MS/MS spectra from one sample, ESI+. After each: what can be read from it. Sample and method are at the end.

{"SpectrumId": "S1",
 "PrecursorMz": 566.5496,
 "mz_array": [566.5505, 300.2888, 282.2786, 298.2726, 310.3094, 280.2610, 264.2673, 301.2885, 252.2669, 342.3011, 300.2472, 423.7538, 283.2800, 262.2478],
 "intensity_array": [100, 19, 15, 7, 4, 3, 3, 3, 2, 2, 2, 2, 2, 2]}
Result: Best ion formula, uncertain: C36H72NO3+. Estimated probability 0.77. Retention time: 10.4 min.
Peak formulas, by exact mass: 252.2669 = C17H34N+; 264.2673 = C18H34N+; 280.2610 = C18H34NO+; 282.2786 = C18H36NO+; 298.2726 = C18H36NO2+; 300.2888 = C18H38NO2+; 301.2885 = C22H37+; 310.3094 = C20H40NO+; 566.5505 = C36H72NO3+ precursor

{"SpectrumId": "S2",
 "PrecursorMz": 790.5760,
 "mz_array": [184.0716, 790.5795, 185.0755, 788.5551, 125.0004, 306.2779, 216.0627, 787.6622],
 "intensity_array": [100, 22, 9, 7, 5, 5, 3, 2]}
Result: Best ion formula, uncertain: C44H82NNaO7P+. Class: Glycerophospholipids. Estimated probability 0.74. Retention time: 10.5 min.
Peak formulas, by exact mass: 306.2779 = C20H36NO+

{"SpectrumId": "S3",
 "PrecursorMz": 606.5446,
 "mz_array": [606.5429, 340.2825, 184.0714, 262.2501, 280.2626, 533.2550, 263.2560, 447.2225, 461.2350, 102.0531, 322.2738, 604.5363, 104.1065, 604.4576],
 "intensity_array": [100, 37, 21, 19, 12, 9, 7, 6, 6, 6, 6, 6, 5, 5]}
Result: Low-mass fragments fit 104.1065 C5H14NO+, 102.0531 C4H8NO2+. No confident formula. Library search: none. Retention time: 10.5 min.

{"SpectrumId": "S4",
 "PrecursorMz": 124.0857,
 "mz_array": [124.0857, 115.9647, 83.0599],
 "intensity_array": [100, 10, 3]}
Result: Ion formula C6H10N3+; adduct and structure open. A better scan would help confirm this. Retention time: 10.6 min.

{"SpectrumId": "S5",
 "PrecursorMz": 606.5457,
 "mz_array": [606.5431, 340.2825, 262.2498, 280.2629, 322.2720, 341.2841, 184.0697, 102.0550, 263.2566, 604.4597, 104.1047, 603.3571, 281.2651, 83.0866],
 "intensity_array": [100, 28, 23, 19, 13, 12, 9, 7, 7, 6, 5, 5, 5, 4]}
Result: Low-mass fragments fit 104.1047 C5H14NO+, 102.0550 C4H8NO2+. Possible markers: 104.1047 (choline). Formula candidates: C38H72NO4+, score 0.42. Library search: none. Retention time: 10.6 min.

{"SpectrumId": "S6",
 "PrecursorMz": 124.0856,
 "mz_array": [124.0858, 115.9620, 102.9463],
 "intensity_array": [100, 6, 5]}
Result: Best ion formula, uncertain: C6H10N3+. A better scan would help confirm this. Retention time: 10.6 min.

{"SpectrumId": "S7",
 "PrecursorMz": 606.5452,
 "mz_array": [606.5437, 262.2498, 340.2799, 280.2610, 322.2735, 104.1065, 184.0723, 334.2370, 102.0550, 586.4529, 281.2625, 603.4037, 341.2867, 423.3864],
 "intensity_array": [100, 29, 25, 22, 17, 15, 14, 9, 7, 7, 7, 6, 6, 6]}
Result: Formula candidates: C38H72NO4+, score 0.84. The first would be C38H71NO4 as [M+H]+. If C38H72NO4+: assigned ions: 340.2799 C20H38NO3+, 322.2735 C20H36NO2+, 280.2610 C18H34NO+, 262.2498 C18H32N+, 104.1065 C5H14NO+, 102.0550 C4H8NO2+. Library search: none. Retention time: 10.6 min.

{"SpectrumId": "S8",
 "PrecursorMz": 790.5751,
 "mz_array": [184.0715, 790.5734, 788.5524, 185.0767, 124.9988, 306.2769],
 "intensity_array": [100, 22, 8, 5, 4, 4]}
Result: Best ion formula, uncertain: C44H82NNaO7P+. Class: Glycerophospholipids. Estimated probability 0.74. Retention time: 10.6 min.

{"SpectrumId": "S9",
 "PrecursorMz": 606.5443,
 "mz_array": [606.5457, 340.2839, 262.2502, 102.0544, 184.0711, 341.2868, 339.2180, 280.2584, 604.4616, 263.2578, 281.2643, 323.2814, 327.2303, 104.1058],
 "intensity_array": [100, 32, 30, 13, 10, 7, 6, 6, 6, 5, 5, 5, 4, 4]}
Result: Formula candidates: C38H72NO4+, score 0.88. The first would be C38H71NO4 as [M+H]+. If C38H72NO4+: assigned ions: 340.2839 C20H38NO3+, 327.2303 C22H31O2+, 280.2584 C18H34NO+, 262.2502 C18H32N+, 104.1058 C5H14NO+, 102.0544 C4H8NO2+. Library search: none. Retention time: 10.6 min.

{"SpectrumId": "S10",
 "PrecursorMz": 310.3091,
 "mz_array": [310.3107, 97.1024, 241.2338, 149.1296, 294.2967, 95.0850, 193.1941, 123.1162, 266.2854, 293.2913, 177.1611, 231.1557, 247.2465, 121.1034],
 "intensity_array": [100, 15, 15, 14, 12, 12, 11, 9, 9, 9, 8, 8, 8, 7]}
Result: Ion formula C20H40NO+; adduct and structure open. A better scan would help confirm this. Retention time: 10.7 min.

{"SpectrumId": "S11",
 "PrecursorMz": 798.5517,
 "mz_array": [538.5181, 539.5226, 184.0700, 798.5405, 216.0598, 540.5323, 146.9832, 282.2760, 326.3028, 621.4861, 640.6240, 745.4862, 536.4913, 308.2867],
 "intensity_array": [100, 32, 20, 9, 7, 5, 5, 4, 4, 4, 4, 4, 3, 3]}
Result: A weak lead: PI-Cer 34:0;O3, C40H80NO12P, [M+H]+. A better scan would help confirm this. Estimated probability 0.64. Retention time: 10.7 min.
Peak formulas, by exact mass: 146.9832 = C4H4O4P+; 184.0700 = C5H15NO4P+; 216.0598 = C5H15NO6P+; 282.2760 = C18H36NO+; 326.3028 = C20H40NO2+; 538.5181 = C34H68NO3+; 540.5323 = C34H70NO3+; 798.5405 = C40H81NO12P+ precursor

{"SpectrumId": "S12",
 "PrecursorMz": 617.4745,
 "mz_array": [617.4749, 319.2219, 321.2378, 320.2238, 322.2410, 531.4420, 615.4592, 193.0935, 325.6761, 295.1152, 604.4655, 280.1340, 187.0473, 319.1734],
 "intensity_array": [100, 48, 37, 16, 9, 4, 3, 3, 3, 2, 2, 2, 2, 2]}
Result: Ion C36H66NaO6+, likely [M+Na]+ of C36H66O6; structure open. Estimated probability 0.74. Retention time: 10.7 min.

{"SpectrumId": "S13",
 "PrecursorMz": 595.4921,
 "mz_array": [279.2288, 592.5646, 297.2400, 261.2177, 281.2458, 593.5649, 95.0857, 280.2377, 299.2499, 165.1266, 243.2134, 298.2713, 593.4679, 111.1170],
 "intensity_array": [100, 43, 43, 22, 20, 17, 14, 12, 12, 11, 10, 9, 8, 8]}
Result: Ion C36H67O6+, likely [M+H]+ of C36H66O6; structure open. Estimated probability 0.71. Retention time: 10.7 min.
Peak formulas, by exact mass: 95.0857 = C7H11+; 111.1170 = C8H15+; 165.1266 = C11H17O+; 261.2177 = C18H29O+; 279.2288 = C18H31O2+; 281.2458 = C18H33O2+; 297.2400 = C18H33O3+
Possible structures for C36H66O6 [M+H]+ (probability): 0.07 CCCCCCC(O)CC1OC1CCCCCCCC(=O)OC(CC=CCCCCCCCC(=O)O)CCCCCC; 0.93 other

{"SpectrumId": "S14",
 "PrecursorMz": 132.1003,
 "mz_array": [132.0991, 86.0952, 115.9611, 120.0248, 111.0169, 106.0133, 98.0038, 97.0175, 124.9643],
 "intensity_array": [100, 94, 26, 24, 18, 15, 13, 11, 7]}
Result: Neutral losses: CH2O2 to 86.0952. Low-mass fragments fit 86.0952 C5H12N+. Possible markers: 86.0952 (leucine or isoleucine immonium). Formula candidates: C6H14NO2+, score 0.12. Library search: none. Retention time: 10.7 min.

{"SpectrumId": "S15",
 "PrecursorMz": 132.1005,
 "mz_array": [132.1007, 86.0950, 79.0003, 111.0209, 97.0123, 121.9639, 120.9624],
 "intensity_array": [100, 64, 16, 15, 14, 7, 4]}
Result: Ion C6H14NO2+, likely [M+H]+ of C6H13NO2; structure open. Class: Carboxylic acids and derivatives. Estimated probability 0.84. Retention time: 10.8 min.
Peak formulas, by exact mass: 86.0950 = C5H12N+ loss of CH2O2; 132.1007 = C6H14NO2+ precursor
Possible structures for C6H13NO2 [M+H]+ (probability): 0.14 Leucine, CC(C)CC(N)C(=O)O; 0.05 Isoleucine, CCC(C)C(N)C(=O)O; 0.81 other

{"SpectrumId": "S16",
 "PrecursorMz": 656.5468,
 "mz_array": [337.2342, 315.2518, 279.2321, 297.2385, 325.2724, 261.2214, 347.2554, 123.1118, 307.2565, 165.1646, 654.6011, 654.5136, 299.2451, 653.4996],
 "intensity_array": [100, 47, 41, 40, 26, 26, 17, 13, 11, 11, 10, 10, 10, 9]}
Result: No confident formula. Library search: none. Retention time: 10.8 min.

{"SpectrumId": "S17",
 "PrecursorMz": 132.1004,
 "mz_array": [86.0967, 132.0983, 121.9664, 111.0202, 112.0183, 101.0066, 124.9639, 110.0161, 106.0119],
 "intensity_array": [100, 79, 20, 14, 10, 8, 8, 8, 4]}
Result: Low-mass fragments fit 86.0967 C5H12N+. Possible markers: 86.0967 (leucine or isoleucine immonium). Formula candidates: C6H14NO2+, score 0.33. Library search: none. Retention time: 10.9 min.

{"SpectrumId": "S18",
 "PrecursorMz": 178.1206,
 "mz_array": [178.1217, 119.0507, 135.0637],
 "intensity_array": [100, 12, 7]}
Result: Best ion formula, uncertain: C11H16NO+. A better scan would help confirm this. Retention time: 10.9 min.

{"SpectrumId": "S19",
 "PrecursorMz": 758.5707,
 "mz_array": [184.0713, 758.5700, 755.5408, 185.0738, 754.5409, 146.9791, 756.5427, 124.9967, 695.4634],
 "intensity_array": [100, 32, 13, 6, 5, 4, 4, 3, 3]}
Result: A weak lead: PC 34:2, C42H80NO8P, [M+H]+. Estimated probability 0.53. Retention time: 10.9 min.
Peak formulas, by exact mass: 184.0713 = C5H15NO4P+; 758.5700 = C42H81NO8P+ precursor

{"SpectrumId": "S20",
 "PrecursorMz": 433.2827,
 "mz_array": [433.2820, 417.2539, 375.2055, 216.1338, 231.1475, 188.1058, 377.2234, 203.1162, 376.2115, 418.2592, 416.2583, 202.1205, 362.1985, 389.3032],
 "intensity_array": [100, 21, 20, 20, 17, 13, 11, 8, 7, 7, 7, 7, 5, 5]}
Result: [M+H]+ of C28H36N2O2; best candidate, uncertain: CCOc1ccc2c(c1)C(C)=CC(C)(C)N2c1cc(OCC)cc2c1NC(C)(C)C=C2C. Estimated probability 0.69. Retention time: 10.9 min.
Peak formulas, by exact mass: 188.1058 = C12H14NO+; 202.1205 = C13H16NO+; 203.1162 = C12H15N2O+; 231.1475 = C14H19N2O+; 375.2055 = C24H27N2O2+ loss of C4H10; 416.2583 = C28H34NO2+ loss of NH3; 417.2539 = C27H33N2O2+ loss of CH4; 433.2820 = C28H37N2O2+ precursor
Possible structures for C28H36N2O2 [M+H]+ (probability): 0.69 CCOc1ccc2c(c1)C(C)=CC(C)(C)N2c1cc(OCC)cc2c1NC(C)(C)C=C2C; 0.31 other

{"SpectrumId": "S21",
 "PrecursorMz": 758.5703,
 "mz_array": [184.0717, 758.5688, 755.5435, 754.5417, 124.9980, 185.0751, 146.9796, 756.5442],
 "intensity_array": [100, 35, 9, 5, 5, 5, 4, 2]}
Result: A weak lead: PC 34:2, C42H80NO8P, [M+H]+. Estimated probability 0.53. Retention time: 10.9 min.
Peak formulas, by exact mass: 124.9980 = C2H6O4P+; 184.0717 = C5H15NO4P+; 758.5688 = C42H81NO8P+ precursor

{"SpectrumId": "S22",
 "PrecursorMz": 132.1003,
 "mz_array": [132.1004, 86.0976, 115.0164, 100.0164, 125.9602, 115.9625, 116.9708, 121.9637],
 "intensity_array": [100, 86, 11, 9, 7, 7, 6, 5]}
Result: Best ion formula, uncertain: C6H14NO2+. Retention time: 10.9 min.

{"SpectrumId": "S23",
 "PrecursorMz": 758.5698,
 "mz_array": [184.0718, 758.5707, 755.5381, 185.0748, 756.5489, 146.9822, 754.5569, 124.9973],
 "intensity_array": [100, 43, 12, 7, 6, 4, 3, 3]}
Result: A weak lead: PC 34:2, C42H80NO8P, [M+H]+. Estimated probability 0.53. Retention time: 10.9 min.
Peak formulas, by exact mass: 184.0718 = C5H15NO4P+; 758.5707 = C42H81NO8P+ precursor

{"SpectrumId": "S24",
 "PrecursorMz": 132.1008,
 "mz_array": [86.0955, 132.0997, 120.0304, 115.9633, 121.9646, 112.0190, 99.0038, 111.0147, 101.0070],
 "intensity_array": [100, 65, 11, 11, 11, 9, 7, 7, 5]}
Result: Ion C6H14NO2+, likely [M+H]+ of C6H13NO2; structure open. Class: Carboxylic acids and derivatives. A better scan would help confirm this. Estimated probability 0.91. Retention time: 10.9 min.
Peak formulas, by exact mass: 86.0955 = C5H12N+ loss of CH2O2; 132.0997 = C6H14NO2+ precursor
Possible structures for C6H13NO2 [M+H]+ (probability): 0.25 Isoleucine, CCC(C)C(N)C(=O)O; 0.04 Leucine, CC(C)CC(N)C(=O)O; 0.71 other

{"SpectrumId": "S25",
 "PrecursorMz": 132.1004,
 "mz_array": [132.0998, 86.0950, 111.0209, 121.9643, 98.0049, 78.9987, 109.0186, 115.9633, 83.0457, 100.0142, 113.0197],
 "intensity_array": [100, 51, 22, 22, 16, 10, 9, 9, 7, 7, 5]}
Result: Best ion formula, uncertain: C6H14NO2+. A better scan would help confirm this. Retention time: 10.9 min.

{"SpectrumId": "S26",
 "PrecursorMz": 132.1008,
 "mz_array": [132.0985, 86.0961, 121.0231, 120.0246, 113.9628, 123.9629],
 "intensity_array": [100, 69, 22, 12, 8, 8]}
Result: Neutral losses: CH2O2 to 86.0961. Low-mass fragments fit 86.0961 C5H12N+. Possible markers: 86.0961 (leucine or isoleucine immonium). No confident formula. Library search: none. Retention time: 11.0 min.

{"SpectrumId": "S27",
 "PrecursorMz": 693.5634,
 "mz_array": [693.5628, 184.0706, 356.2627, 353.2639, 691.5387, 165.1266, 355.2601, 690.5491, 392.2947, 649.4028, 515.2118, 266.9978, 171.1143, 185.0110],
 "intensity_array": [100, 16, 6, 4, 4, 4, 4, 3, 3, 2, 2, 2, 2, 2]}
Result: No confident formula. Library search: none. Retention time: 11.0 min.

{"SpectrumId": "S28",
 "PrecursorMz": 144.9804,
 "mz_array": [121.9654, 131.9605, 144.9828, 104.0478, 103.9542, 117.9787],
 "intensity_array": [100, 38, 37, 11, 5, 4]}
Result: Reads as inorganic or metal-containing ion. Estimated probability 0.80. Retention time: 11.0 min.

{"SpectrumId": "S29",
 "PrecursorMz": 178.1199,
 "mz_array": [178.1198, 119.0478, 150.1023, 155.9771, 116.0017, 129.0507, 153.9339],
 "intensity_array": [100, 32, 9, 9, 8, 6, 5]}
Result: Ion formula C11H16NO+; adduct and structure open. A better scan would help confirm this. Estimated probability 0.95. Retention time: 11.0 min.
Peak formulas, by exact mass: 119.0478 = C8H7O+ loss of C3H9N; 178.1198 = C11H16NO+ precursor

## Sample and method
Source: Mus musculus
Mass spectrometer: maXis
Preparation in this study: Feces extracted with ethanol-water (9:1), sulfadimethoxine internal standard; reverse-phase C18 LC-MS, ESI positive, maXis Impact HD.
Sample: method: reverse phase C18, ESI positive, maXis Impact HD; strain: C57Bl/6; treatment: normal chow diet; time: 11 months; antibiotics: none; material: feces; health: NASH,lean, adenomas; extract: ethanol-water (9:1); genotype: wild type
Title: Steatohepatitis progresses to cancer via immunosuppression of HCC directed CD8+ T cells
